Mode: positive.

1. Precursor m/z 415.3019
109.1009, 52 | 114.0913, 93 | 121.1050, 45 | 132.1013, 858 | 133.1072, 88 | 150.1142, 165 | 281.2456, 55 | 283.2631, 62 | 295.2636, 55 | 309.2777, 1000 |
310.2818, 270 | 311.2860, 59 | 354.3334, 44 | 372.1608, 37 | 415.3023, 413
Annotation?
Not annotated. RT 8.3 min.

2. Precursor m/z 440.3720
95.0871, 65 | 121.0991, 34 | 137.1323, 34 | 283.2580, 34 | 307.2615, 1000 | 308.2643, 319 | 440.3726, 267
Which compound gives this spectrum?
Tentative composition C26H50NO4+. Estimated probability 0.57. RT 8.3 min.
Structure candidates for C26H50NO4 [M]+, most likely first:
CCCCCC=CCC=CCCCCCCCC(=O)OCC[N+](C)(C)CCOCCO (in silico), p=17%
not listed, p=83%
Peak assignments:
440.3726 C26H50NO4+ (precursor)
307.2615 C20H35O2+
95.0871 C7H11+

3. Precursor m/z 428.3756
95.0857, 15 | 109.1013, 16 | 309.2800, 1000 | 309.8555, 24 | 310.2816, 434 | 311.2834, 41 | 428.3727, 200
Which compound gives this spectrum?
[M]+ of C25H50NO4; a weak lead is CCCCCCCCC=CCCCCCCCC(=O)OCC[N+](C)(CCO)CCO or something close to it. Estimated probability 0.59. RT 8.3 min.
Structure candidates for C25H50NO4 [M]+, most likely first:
CCCCCCCCC=CCCCCCCCC(=O)OCC[N+](C)(CCO)CCO, p=59%
not listed, p=41%
Peak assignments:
428.3727 C25H50NO4+ (precursor)
309.2800 C20H37O2+

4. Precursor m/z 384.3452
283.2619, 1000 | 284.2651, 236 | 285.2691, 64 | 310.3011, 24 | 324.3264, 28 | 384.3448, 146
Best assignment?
Tentative composition C23H46NO3+. Estimated probability 0.85. RT 8.6 min.
Peak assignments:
384.3448 C23H46NO3+ (precursor)
283.2619 C18H35O2+

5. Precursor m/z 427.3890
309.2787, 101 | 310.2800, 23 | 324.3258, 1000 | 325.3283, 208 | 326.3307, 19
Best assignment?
[M+H]+ of C25H50N2O3; a weak lead is carboxymethyl-dimethyl-[3-(octadecanoylamino)propyl]azanium, CCCCCCCCCCCCCCCCCC(=O)NCCC[N+](C)(C)CC(=O)[O-] or something close to it. Estimated probability 0.69. RT 8.6 min.
Structure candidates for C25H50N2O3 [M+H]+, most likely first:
carboxymethyl-dimethyl-[3-(octadecanoylamino)propyl]azanium, CCCCCCCCCCCCCCCCCC(=O)NCCC[N+](C)(C)CC(=O)[O-], p=69%
CC(C)CCCCCCCCCCCCCCC(=O)NCCC[N+](C)(C)CC(=O)[O-], p=6%
not listed, p=25%
Peak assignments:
324.3258 C21H42NO+
309.2787 C20H37O2+

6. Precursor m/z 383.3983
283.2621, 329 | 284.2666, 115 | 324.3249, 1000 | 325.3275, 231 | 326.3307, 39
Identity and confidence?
[M]+ of C24H51N2O; a weak lead is trimethyl-[3-(octadecanoylamino)propyl]azanium, CCCCCCCCCCCCCCCCCC(=O)NCCC[N+](C)(C)C or something close to it. Estimated probability 0.51. RT 8.6 min.
Structure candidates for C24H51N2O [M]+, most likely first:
trimethyl-[3-(octadecanoylamino)propyl]azanium, CCCCCCCCCCCCCCCCCC(=O)NCCC[N+](C)(C)C, p=42%
trimethyl-[2-[methyl(octadecanoyl)amino]ethyl]azanium, CCCCCCCCCCCCCCCCCC(=O)N(C)CC[N+](C)(C)C, p=4%
not listed, p=54%
Peak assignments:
324.3249 C21H42NO+ (C3H9N lost)

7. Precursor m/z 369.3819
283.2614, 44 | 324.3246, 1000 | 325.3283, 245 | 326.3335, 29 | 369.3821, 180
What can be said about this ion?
Likely Stearamidopropyl dimethylamine, CCCCCCCCCCCCCCCCCC(=O)NCCCN(C)C or a close isomer (C23H48N2O, [M+H]+). Estimated probability 0.80. RT 8.7 min.
Structure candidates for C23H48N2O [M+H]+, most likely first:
Stearamidopropyl dimethylamine, CCCCCCCCCCCCCCCCCC(=O)NCCCN(C)C, p=80%
not listed, p=20%
Peak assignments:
369.3821 C23H49N2O+ (precursor)
324.3246 C21H42NO+ (C2H7N lost)

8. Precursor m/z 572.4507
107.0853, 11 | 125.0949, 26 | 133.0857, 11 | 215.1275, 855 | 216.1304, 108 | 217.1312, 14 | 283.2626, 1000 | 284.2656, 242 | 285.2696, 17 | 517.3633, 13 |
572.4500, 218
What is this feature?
Tentative composition C32H62NO7+. Estimated probability 0.67. RT 8.7 min.
Structure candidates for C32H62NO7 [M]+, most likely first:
CCCCCCCCCCCCCCCC(=O)OCC[N+](C)(CCO)CCOC(=O)CCCCCCCC(=O)O (in silico), p=14%
not listed, p=86%
Peak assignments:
572.4500 C32H62NO7+ (precursor)
283.2626 C18H35O2+
215.1275 C11H19O4+

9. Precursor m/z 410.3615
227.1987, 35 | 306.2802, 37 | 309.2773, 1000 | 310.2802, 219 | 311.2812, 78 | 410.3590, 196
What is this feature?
Tentative composition C25H48NO3+. Another ion of the same compound would help confirm this. Estimated probability 0.87. RT 8.7 min.
Peak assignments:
410.3590 C25H48NO3+ (precursor)
309.2773 C20H37O2+

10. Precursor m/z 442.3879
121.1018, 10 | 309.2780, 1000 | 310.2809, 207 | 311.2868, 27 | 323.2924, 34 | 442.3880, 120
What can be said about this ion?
Tentative composition C26H52NO4+. This scan alone may not settle the call. Estimated probability 0.87. RT 8.8 min.
Peak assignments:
442.3880 C26H52NO4+ (precursor)
309.2780 C20H37O2+

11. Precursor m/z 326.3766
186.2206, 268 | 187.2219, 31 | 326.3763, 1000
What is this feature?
[M]+ of C22H48N: Didecyl-dimethylammonium, CCCCCCCCCC[N+](C)(C)CCCCCCCCCC, or an isomer much like it. Likely class: Organonitrogen compounds. Estimated probability 0.96. RT 8.8 min.
Structure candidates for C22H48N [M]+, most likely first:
Didecyl-dimethylammonium, CCCCCCCCCC[N+](C)(C)CCCCCCCCCC, p=96%
not listed, p=4%
Peak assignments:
326.3763 C22H48N+ (precursor)
186.2206 C12H28N+

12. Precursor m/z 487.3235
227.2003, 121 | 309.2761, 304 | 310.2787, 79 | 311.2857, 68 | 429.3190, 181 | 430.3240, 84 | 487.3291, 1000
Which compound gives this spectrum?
Likely 3,6,9,12,15,18-Hexaoxatriacontanoic acid, CCCCCCCCCCCCOCCOCCOCCOCCOCCOCC(=O)O or a close isomer (C24H48O8, [M+Na]+). This scan alone may not settle the call. Estimated probability 0.70. RT 8.8 min.
Structure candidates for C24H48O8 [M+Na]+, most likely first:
3,6,9,12,15,18-Hexaoxatriacontanoic acid, CCCCCCCCCCCCOCCOCCOCCOCCOCCOCC(=O)O, p=70%
not listed, p=30%
Peak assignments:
487.3291 C24H48NaO8+ (precursor)
227.2003 C14H27O2+

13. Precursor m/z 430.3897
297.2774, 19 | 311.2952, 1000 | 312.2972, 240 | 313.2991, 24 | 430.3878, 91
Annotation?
[M]+ of C25H52NO4; a weak lead is bis(2-hydroxyethyl)-methyl-(2-octadecanoyloxyethyl)azanium, CCCCCCCCCCCCCCCCCC(=O)OCC[N+](C)(CCO)CCO or something close to it. Estimated probability 0.62. RT 8.8 min.
Structure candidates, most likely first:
bis(2-hydroxyethyl)-methyl-(2-octadecanoyloxyethyl)azanium, CCCCCCCCCCCCCCCCCC(=O)OCC[N+](C)(CCO)CCO as [M]+, p=62%
2-(2-prop-2-enoxyethoxy)ethyl octadecanoate, C=CCOCCOCCOC(=O)CCCCCCCCCCCCCCCCC as [M+NH4]+, p=4%
2-[2-[2-(methylamino)ethoxy]ethoxy]ethyl octadecanoate, CCCCCCCCCCCCCCCCCC(=O)OCCOCCOCCNC as [M+H]+, p=3%
not listed, p=31%
Peak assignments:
430.3878 C25H52NO4+ (precursor)
311.2952 C20H39O2+

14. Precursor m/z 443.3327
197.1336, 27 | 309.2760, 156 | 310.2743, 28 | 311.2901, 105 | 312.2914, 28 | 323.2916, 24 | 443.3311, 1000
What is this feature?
Composition C23H48NaO6+; not identified further. Another ion of the same compound would help confirm this. RT 9.0 min.

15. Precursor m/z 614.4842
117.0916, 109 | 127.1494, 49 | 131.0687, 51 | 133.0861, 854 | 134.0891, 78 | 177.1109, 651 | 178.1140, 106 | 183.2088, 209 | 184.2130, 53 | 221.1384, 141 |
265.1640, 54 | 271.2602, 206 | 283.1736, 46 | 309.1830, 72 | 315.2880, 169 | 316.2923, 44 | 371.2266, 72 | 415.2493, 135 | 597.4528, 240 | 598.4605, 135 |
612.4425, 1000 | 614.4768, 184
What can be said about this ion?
Likely formula C31H64O10 ([M+NH4]+, ion C31H68NO10+). Likely class: Organooxygen compounds. This scan alone may not settle the call. Estimated probability 0.92. RT 9.1 min.
Structure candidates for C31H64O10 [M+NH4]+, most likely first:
CCCCCCCCCCCCCOCCOCCOCCOCCOCCOCCOCCOCCOCCO, p=31%
CC(C)CCCCCCCCCCOCCOCCOCCOCCOCCOCCOCCOCCOCCO, p=15%
CCCCCCCCCCC(C)COCCOCCOCCOCCOCCOCCOCCOCCOCCO, p=4%
not listed, p=50%
Peak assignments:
614.4768 C31H68NO10+ (precursor)
597.4528 C31H65O10+ (NH3 lost)
415.2493 C18H39O10+
371.2266 C16H35O9+
315.2880 C19H39O3+
283.1736 C12H27O7+
271.2602 C17H35O2+
265.1640 C12H25O6+
221.1384 C10H21O5+
183.2088 C13H27+
133.0861 C6H13O3+
131.0687 C6H11O3+
127.1494 C9H19+
117.0916 C6H13O2+

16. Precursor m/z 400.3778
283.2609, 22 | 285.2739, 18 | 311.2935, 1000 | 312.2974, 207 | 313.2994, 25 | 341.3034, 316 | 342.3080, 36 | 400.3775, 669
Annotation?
Likely formula C24H50NO3 ([M]+, ion C24H50NO3+). Estimated probability 0.81. RT 9.2 min.
Peak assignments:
400.3775 C24H50NO3+ (precursor)
341.3034 C21H41O3+ (C3H9N lost)
311.2935 C20H39O2+ (C4H11NO lost)

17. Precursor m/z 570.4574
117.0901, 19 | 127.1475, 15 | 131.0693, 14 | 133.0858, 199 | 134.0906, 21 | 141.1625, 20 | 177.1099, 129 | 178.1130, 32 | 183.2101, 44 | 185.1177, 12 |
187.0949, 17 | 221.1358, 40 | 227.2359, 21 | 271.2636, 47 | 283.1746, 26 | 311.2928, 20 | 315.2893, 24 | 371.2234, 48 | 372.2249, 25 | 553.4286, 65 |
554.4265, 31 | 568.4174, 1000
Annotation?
Likely formula C29H60O9 ([M+NH4]+, ion C29H64NO9+). Some main peaks are unassigned, so the spectrum may be mixed. RT 9.2 min.

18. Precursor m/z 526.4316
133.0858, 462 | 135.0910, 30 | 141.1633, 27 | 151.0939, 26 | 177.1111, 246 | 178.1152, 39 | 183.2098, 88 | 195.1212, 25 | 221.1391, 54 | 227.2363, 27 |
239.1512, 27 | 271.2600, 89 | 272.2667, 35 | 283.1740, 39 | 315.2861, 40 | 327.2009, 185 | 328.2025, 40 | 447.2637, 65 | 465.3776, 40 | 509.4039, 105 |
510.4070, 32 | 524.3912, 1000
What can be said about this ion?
Likely formula C27H56O8 ([M+NH4]+, ion C27H60NO8+). RT 9.2 min.

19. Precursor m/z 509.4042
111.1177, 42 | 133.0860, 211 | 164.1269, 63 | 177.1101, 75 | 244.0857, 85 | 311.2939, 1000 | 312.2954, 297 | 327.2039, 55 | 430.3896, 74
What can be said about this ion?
Tentative composition C27H57O8+. Another ion of the same compound would help confirm this. Some main peaks are unassigned, so the spectrum may be mixed. RT 9.2 min.

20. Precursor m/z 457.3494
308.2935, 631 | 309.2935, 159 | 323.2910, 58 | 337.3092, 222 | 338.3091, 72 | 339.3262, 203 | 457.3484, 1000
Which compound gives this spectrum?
Unknown. RT 9.2 min.

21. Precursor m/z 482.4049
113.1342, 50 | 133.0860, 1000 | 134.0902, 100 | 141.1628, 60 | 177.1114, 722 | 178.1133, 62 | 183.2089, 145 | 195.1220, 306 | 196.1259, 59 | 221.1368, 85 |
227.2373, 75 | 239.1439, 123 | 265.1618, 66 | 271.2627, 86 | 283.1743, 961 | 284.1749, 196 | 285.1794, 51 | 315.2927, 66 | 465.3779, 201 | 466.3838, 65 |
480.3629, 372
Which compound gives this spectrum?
Likely formula C25H52O7 ([M+NH4]+, ion C25H56NO7+). Estimated probability 0.87. RT 9.2 min.
Structure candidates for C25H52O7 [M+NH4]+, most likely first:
CCCCCCCCCCCCCOCCOCCOCCOCCOCCOCCO, p=24%
CCCCCCCCCCCC(C)OCCOCCOCCOCCOCCOCCO (in silico), p=8%
not listed, p=68%
Peak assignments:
465.3779 C25H53O7+ (NH3 lost)
283.1743 C12H27O7+
265.1618 C12H25O6+
227.2373 C15H31O+
195.1220 C8H19O5+
183.2089 C13H27+
141.1628 C10H21+
113.1342 C8H17+

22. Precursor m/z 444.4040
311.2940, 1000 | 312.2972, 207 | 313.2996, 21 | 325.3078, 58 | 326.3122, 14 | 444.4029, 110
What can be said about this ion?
Tentative composition C26H54NO4+. Estimated probability 0.68. RT 9.4 min.
Structure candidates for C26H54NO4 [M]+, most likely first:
CCCCCCCCCCCCCCCCCC(=O)OCC[N+](C)(C)CCOCCO (in silico), p=11%
not listed, p=89%
Peak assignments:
444.4029 C26H54NO4+ (precursor)
325.3078 C21H41O2+
311.2940 C20H39O2+

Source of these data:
Species named by the depositors: Homo sapiens
Acquired on: maXis
Run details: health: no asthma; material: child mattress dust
Project: Mattress Dust
